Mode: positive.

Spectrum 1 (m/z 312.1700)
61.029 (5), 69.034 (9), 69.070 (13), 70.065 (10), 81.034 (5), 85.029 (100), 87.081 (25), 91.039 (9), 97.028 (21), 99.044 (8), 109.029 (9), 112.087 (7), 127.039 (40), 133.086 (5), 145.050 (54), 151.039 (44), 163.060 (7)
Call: Low-mass fragments fit 112.087 C5H10N3+, 109.029 C6H5O2+, 91.039 C3H7O3+, 87.081 C5H11O+, 85.029 C4H5O2+, 70.065 C4H8N+, 69.070 C5H9+, 69.034 C4H5O+, 61.029 C2H5O2+. No formula scored well. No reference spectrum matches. Retention time: 92 s.

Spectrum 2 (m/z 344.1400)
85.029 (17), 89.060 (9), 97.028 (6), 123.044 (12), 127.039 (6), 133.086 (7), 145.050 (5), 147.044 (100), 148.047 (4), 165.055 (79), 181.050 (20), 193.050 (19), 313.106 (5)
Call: Low-mass fragments fit 89.060 C4H9O2+, 85.029 C4H5O2+. No formula scored well. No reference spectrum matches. Retention time: 102 s.

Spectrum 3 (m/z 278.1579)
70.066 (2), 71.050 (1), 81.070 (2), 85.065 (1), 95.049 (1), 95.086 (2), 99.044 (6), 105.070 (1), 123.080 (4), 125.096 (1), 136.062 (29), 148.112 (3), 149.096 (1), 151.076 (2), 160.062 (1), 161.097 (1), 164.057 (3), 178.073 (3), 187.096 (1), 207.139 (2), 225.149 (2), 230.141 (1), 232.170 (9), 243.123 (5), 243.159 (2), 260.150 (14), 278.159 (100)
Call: Low-mass fragments fit 148.112 C10H14N+, 95.086 C7H11+, 81.070 C6H9+, 70.066 C4H8N+. No formula scored well. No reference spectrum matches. Retention time: 117 s.

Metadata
Sample origin: Homo sapiens
Mass spectrometer: Q Exactive
Study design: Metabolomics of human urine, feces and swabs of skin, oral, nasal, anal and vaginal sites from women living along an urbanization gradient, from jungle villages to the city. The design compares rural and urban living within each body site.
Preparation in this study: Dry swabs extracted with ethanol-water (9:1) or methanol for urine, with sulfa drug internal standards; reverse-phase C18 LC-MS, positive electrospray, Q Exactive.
Clinical group: healthy
Material: feces
Extract: ethanol-water (9:1)
Method: C18 positive ESI, Q Exactive
Study: Amerindians UrbanizationGradient
Accession: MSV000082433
